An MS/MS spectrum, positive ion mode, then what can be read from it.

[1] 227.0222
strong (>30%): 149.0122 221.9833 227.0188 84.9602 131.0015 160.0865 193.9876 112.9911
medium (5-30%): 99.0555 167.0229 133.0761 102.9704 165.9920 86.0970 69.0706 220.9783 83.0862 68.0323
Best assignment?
Likely inorganic or metal-containing ion. This scan alone may not settle the call. Estimated probability 0.78. It comes off at 0.8 min.

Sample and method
Species: Nostoc punctiforme PCC 73102
Mass spectrometer: Q Exactive HF
Sample metadata: material: culture supernatant (SPE); extract: solid-phase extraction of supernatant; method: C18 reverse phase, positive ESI, Q Exactive HF
Study: Native metabolomics cyanobacteria protease screen
Keywords: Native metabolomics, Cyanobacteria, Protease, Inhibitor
